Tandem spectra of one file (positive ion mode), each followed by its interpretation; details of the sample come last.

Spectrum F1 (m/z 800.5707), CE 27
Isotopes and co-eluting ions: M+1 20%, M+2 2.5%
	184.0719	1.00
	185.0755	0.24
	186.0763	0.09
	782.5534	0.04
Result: Probably PC 36:4;O, C44H80NO9P, as [M+H]+. What was isolated is the M+2 isotope of that ion. tR 8.0 min.

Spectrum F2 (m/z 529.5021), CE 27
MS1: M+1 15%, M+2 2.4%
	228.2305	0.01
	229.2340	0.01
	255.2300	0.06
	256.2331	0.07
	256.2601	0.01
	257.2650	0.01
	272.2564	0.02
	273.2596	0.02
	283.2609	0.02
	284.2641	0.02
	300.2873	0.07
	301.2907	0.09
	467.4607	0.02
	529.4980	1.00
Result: Composition C32H66NO4+; not identified further. What was isolated is the M+1 isotope of that ion. tR 8.2 min.

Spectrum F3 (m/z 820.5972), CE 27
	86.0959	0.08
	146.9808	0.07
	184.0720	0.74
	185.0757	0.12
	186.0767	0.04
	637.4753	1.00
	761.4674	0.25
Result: A weak lead: PC 36:2;O2, C44H84NO10P, [M+H]+. What was isolated is the M+2 isotope of that ion. The spectrum may be mixed. tR 8.1 min.

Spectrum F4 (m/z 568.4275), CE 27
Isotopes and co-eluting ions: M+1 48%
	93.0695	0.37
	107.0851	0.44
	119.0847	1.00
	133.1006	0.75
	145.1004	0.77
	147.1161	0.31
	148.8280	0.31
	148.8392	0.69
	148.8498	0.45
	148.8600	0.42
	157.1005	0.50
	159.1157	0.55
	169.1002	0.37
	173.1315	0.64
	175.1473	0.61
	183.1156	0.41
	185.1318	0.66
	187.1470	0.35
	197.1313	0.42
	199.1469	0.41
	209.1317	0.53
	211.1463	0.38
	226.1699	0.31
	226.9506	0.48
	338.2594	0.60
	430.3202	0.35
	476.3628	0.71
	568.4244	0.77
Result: Formula candidates: C36H59NO2P+ (score 0.12, explains 81%). Low-mass fragments fit 173.1315 C13H17+, 169.1002 C13H13+, 159.1157 C12H15+, 157.1005 C12H13+, 147.1161 C11H15+, 145.1004 C11H13+, 133.1006 C10H13+, 119.0847 C9H11+, 107.0851 C8H11+, 93.0695 C7H9+. tR 8.3 min.

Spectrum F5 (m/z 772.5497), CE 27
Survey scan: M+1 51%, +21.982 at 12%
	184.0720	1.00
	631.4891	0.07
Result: Probably PC 34:3;O, C42H78NO9P, as [M+H]+. tR 8.1 min.
Fragment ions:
  631.4891 C39H67O6+
  184.0720 C5H15NO4P+

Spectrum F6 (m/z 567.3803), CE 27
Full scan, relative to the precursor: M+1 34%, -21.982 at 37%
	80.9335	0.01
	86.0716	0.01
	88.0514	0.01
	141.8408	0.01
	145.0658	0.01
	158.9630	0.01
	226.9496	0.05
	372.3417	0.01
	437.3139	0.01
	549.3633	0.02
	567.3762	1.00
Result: Composition C29H56N2NaO5S+; not identified further. This ion alone may not settle the call. tR 8.0 min.

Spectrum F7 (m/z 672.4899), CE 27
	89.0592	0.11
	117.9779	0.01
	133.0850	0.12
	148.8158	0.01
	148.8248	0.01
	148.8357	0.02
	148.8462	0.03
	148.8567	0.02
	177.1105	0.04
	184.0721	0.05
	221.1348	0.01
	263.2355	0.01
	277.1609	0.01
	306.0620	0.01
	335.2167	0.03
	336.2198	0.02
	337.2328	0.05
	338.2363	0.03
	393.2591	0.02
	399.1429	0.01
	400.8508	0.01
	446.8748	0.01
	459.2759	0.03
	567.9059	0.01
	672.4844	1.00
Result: Low-mass fragments fit 133.0850 C6H13O3+, 89.0592 C4H9O2+. Often a marker: 133.0850 (polyethylene glycol unit), 89.0592 (polyethylene glycol unit); isomers are possible. tR 8.0 min.

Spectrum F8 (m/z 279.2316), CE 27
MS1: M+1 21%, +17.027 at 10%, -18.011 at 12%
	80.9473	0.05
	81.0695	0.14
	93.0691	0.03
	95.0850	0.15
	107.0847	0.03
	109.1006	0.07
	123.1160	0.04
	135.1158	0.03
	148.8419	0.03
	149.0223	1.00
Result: Composition C18H31O2+; not identified further. Much of the strong signal is not assigned to this ion. tR 8.1 min.

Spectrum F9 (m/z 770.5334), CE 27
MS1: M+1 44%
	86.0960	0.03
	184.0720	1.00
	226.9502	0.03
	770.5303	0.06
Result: Probably PC 34:4;O, C42H76NO9P, as [M+H]+. tR 8.1 min.
Fragment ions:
  770.5303 precursor
  184.0720 C5H15NO4P+

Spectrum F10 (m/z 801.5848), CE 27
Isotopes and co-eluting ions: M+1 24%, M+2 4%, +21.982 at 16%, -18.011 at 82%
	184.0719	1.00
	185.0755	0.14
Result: Probably PC 36:3;O, C44H82NO9P, as [M+H]+. What was isolated is the M+1 isotope of that ion. tR 8.3 min.

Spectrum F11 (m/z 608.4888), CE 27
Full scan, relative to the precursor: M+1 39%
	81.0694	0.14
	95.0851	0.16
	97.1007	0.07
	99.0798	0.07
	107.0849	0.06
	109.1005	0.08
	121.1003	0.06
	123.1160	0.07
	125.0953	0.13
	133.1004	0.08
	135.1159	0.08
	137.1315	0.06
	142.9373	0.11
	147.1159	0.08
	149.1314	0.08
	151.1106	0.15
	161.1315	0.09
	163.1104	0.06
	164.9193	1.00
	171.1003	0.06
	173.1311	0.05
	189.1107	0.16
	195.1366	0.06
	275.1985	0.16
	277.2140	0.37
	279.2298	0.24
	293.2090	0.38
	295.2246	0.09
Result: Low-mass fragments fit 173.1311 C13H17+, 171.1003 C9H15O3+, 163.1104 C11H15O+, 161.1315 C12H17+, 151.1106 C10H15O+, 149.1314 C11H17+, 147.1159 C11H15+, 137.1315 C10H17+, 135.1159 C10H15+, 133.1004 C10H13+, 125.0953 C8H13O+, 123.1160 C9H15+, 121.1003 C9H13+, 109.1005 C8H13+, 107.0849 C8H11+, 99.0798 C6H11O+, 97.1007 C7H13+, 95.0851 C7H11+, 81.0694 C6H9+. tR 8.1 min.

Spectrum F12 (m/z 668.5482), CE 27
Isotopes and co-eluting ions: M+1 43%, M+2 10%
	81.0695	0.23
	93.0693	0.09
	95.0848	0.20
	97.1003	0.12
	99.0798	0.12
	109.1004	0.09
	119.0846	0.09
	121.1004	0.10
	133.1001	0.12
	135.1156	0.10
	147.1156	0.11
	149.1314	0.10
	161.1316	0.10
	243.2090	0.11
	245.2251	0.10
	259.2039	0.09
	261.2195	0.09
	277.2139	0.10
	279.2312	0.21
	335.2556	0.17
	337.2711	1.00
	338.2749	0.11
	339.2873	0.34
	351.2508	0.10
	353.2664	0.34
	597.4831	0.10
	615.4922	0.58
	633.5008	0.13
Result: Ion formula probably C39H74NO7+. tR 8.3 min.
Fragment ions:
  615.4922 C39H67O5+ (2 H2O + NH3 lost)
  597.4831 C39H65O4+ (H9NO3 lost)
  353.2664 C21H37O4+
  351.2508 C21H35O4+
  339.2873 C21H39O3+
  337.2711 C21H37O3+
  335.2556 C21H35O3+
  279.2312 C18H31O2+
  277.2139 C18H29O2+
  261.2195 C18H29O+
  259.2039 C18H27O+
  245.2251 C18H29+
  243.2090 C18H27+
  161.1316 C12H17+
  149.1314 C11H17+
  147.1156 C11H15+
  135.1156 C10H15+
  133.1001 C10H13+
  121.1004 C9H13+
  119.0846 C9H11+
  109.1004 C8H13+
  99.0798 C6H11O+
  97.1003 C7H13+
  95.0848 C7H11+
  93.0693 C7H9+
  81.0695 C6H9+

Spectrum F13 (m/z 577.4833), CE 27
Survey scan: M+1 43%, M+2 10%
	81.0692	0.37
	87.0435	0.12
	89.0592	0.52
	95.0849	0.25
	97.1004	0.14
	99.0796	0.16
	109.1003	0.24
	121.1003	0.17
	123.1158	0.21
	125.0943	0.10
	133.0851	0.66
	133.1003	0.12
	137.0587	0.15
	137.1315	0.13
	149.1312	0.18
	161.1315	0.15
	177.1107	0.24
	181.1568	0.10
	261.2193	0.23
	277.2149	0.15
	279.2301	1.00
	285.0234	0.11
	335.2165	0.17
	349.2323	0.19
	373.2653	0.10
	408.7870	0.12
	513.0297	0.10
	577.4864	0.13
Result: Ion formula probably C36H65O5+. tR 8.3 min.
Fragment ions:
  279.2301 C18H31O2+
  277.2149 C18H29O2+
  261.2193 C18H29O+
  181.1568 C12H21O+
  161.1315 C12H17+
  149.1312 C11H17+
  137.1315 C10H17+
  137.0587 C8H9O2+
  133.1003 C10H13+
  123.1158 C9H15+
  121.1003 C9H13+
  109.1003 C8H13+
  99.0796 C6H11O+
  97.1004 C7H13+
  95.0849 C7H11+
  87.0435 C4H7O2+
  81.0692 C6H9+

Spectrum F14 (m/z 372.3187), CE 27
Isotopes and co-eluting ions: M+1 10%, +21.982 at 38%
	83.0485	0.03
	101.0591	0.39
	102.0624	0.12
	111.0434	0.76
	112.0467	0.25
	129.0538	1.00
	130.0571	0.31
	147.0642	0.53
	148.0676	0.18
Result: Tentatively Di(2-ethylhexyl) adipate, CCCCC(CC)COC(=O)CCCCC(=O)OCC(CC)CCCC (C22H42O4, [M+H]+). Class: Fatty Acyls. What was isolated is the M+1 isotope of that ion. tR 7.9 min.

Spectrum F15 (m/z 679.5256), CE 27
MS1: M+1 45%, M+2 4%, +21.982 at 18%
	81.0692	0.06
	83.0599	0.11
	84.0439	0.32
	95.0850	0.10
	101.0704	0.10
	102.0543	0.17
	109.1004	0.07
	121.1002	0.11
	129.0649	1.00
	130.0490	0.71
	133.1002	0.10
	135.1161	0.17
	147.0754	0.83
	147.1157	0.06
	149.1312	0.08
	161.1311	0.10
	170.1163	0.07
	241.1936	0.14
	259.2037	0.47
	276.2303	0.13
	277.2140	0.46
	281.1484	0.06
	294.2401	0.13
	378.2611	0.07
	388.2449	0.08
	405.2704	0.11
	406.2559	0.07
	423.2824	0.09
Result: Low-mass fragments fit 170.1163 C9H16NO2+, 161.1311 C12H17+, 149.1312 C11H17+, 147.1157 C11H15+, 147.0754 C5H11N2O3+, 135.1161 C10H15+, 133.1002 C10H13+, 130.0490 C5H8NO3+, 129.0649 C5H9N2O2+, 121.1002 C9H13+, 109.1004 C8H13+, 102.0543 C4H8NO2+, 101.0704 C4H9N2O+, 95.0850 C7H11+, 84.0439 C4H6NO+, 83.0599 C4H7N2+, 81.0692 C6H9+. Often a marker: 84.0439 (glutamate or glutamine fragment); isomers are possible. tR 8.3 min.

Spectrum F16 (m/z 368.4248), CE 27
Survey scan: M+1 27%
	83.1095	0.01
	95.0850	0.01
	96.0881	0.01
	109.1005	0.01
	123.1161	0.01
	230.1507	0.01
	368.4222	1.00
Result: Ion formula probably C25H54N+. tR 8.3 min.

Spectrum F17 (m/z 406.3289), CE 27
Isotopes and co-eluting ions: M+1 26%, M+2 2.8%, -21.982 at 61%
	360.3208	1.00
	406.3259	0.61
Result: Ion formula probably C23H45NNaO3+. A better scan would help confirm this. tR 8.3 min.
Chance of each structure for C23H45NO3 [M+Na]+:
  11% Serinolamide A, CCCCCCCCCCCCCC=CCCC(=O)N(C)C(CO)COC
  3% 11-(dodecanoylamino)undecanoic acid, CCCCCCCCCCCC(=O)NCCCCCCCCCCC(=O)O
  86% other
Fragment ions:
  406.3259 precursor
  360.3208 C22H43NNaO+ (CH2O2 lost)

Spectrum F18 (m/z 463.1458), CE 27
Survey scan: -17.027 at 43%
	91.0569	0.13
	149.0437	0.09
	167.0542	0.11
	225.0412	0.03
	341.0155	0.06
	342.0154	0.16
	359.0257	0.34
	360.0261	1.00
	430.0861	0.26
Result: Reads as siloxane background ion. A better scan would help confirm this. tR 8.2 min.

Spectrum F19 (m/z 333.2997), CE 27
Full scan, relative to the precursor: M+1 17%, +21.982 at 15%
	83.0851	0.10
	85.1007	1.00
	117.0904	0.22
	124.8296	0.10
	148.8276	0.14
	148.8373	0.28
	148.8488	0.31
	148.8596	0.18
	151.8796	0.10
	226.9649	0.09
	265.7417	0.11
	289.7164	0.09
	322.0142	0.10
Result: Ion formula probably C19H41O4+. tR 8.3 min.
Chance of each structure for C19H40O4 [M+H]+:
  9% 2-[2-(2-tridecoxyethoxy)ethoxy]ethanol, CCCCCCCCCCCCCOCCOCCOCCO
  9% 1-[1-(1-decoxypropan-2-yloxy)propan-2-yloxy]propan-2-ol, CCCCCCCCCCOCC(C)OCC(C)OCC(C)O
  82% other
Fragment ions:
  117.0904 C6H13O2+
  85.1007 C6H13+
  83.0851 C6H11+

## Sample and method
Species: Helicoverpa armigera
Instrument: Thermo Fusion Tribrid Orbitrap
This injection: material: whole larvae; time: early response (0.5-6 h); medium: artificial diet; method: positive mode; treatment: artificial diet (control); sample source: Early
Dataset: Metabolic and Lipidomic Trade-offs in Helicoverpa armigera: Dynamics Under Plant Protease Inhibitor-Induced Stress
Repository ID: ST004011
